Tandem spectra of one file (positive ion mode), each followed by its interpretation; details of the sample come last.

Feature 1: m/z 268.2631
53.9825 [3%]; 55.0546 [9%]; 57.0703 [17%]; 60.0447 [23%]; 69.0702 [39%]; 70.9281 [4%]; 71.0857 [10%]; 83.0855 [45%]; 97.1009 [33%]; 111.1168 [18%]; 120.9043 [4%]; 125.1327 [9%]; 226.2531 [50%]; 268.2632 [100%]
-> C17H34NO+; most likely C17H33NO as [M+H]+. No structure assigned. (p = 0.78). Eluted at 2.4 min.
Fragment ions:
- m/z 55.0546 C4H7+
- m/z 57.0703 C4H9+
- m/z 60.0447 C2H6NO+
- m/z 69.0702 C5H9+
- m/z 71.0857 C5H11+
- m/z 83.0855 C6H11+
- m/z 97.1009 C7H13+
- m/z 111.1168 C8H15+
- m/z 125.1327 C9H17+
- m/z 226.2531 C15H32N+ (C2H2O lost)
- m/z 268.2632 C17H34NO+ (precursor)
Chance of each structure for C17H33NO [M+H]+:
- N-[(E)-pentadec-2-enyl]acetamide, CCCCCCCCCCCCC=CCNC(C)=O: 0.26
- none of these: 0.74

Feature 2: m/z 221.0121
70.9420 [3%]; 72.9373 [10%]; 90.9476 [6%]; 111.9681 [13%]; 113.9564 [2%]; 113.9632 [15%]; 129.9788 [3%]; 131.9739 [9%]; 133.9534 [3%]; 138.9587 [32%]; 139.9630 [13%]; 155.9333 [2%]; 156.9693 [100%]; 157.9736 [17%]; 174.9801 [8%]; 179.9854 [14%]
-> Likely inorganic or metal-containing ion. (p = 0.80). Eluted at 2.4 min.

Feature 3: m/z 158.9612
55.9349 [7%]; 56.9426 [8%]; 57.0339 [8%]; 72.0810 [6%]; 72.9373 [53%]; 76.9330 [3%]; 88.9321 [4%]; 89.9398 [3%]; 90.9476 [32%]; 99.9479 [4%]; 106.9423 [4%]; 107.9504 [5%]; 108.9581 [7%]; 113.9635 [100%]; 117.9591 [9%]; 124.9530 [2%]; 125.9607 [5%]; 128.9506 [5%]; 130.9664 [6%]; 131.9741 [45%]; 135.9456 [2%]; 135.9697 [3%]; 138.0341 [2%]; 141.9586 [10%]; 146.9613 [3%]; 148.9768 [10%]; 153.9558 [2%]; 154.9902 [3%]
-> Likely inorganic or metal-containing ion. (p = 0.80). Eluted at 1.8 min.

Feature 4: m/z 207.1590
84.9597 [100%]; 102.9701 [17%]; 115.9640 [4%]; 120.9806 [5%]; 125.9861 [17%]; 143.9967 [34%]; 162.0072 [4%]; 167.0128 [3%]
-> Tentative composition C10H23O4+. The call may need more than this one scan. Much of the strong signal is not assigned to this ion. Eluted at 2.2 min.

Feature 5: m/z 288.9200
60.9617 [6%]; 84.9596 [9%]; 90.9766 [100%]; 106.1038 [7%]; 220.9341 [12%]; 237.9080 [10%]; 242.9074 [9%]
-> Likely inorganic or metal-containing ion. (p = 0.80). Eluted at 1.9 min.

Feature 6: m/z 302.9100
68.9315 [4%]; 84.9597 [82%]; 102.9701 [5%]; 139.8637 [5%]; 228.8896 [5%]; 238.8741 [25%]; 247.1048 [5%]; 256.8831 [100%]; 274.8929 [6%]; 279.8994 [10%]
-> Likely inorganic or metal-containing ion. (p = 0.80). Eluted at 2.3 min.

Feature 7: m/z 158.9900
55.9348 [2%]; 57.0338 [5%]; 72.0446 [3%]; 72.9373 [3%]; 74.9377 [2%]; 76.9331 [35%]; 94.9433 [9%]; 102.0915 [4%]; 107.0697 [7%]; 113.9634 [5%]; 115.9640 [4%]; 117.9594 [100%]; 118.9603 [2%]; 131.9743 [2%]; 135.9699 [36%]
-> Likely inorganic or metal-containing ion. (p = 0.80). Eluted at 2.3 min.

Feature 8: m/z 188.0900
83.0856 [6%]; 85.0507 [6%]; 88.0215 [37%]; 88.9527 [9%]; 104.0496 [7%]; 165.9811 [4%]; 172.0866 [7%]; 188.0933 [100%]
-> Small ions: 83.0856 C6H11+. Eluted at 2.0 min.

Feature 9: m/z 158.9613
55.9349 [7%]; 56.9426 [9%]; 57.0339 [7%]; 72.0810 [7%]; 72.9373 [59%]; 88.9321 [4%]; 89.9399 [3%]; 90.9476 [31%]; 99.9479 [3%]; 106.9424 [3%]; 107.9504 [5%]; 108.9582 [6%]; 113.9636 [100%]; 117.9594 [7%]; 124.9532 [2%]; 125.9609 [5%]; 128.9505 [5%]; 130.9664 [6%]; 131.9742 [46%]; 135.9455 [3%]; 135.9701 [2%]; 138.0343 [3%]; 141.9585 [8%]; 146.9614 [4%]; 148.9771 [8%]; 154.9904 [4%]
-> Likely inorganic or metal-containing ion. (p = 0.80). Eluted at 0.4 min.

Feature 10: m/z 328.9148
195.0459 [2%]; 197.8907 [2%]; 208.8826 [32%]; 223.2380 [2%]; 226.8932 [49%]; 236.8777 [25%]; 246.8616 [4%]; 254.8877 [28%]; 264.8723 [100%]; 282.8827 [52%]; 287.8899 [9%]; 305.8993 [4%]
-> Likely inorganic or metal-containing ion. (p = 0.80). Eluted at 2.3 min.

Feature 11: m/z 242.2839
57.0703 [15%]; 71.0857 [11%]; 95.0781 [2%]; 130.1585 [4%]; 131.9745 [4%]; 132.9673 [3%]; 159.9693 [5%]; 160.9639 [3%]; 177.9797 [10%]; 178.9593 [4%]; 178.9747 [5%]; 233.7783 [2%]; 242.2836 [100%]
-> The ion is C16H36N+. Eluted at 2.4 min.

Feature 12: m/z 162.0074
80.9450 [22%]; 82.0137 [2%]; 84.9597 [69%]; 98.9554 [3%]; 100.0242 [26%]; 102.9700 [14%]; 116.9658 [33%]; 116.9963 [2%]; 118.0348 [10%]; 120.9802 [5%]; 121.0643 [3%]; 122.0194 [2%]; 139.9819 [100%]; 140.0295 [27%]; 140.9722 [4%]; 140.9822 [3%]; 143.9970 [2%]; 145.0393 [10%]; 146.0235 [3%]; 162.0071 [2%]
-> Likely inorganic or metal-containing ion. (p = 0.80). Eluted at 1.8 min.

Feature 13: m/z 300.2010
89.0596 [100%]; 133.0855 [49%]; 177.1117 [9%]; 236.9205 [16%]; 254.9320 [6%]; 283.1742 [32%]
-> Likely Hexaethylene glycol, OCCOCCOCCOCCOCCOCCO (C12H26O7, [M+NH4]+). (p = 0.77). Eluted at 2.0 min.
Fragment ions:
- m/z 89.0596 C4H9O2+
- m/z 133.0855 C6H13O3+
- m/z 283.1742 C12H27O7+ (NH3 lost)
Chance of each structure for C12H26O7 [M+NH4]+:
- Hexaethylene glycol, OCCOCCOCCOCCOCCOCCO: 0.77
- none of these: 0.23

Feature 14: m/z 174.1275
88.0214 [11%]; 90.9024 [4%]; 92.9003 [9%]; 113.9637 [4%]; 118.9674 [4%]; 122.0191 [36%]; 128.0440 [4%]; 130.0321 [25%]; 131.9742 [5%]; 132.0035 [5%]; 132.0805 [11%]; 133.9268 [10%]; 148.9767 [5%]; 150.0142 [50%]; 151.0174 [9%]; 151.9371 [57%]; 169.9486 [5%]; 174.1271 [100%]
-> Tentative composition C12H16N+. The call may need more than this one scan. Much of the strong signal is not assigned to this ion. Eluted at 1.1 min.

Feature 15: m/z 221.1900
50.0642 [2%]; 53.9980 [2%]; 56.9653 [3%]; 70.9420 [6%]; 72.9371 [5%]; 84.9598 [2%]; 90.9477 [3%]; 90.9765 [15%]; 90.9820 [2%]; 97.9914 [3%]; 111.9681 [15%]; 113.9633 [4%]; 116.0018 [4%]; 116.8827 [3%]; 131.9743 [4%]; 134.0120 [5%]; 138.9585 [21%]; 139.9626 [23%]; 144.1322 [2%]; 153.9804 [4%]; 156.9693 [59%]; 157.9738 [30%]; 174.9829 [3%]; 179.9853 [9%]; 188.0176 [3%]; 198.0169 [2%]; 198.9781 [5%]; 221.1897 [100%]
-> Likely inorganic or metal-containing ion. (p = 0.80). Eluted at 2.2 min.

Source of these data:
Instrument: Q Exactive
Run type: blank
Method: C18 RP-UHPLC positive, Q Exactive
Data set: cheese cultures - Jan 2018
Tags: cheese, bacteria, fungi, untargeted
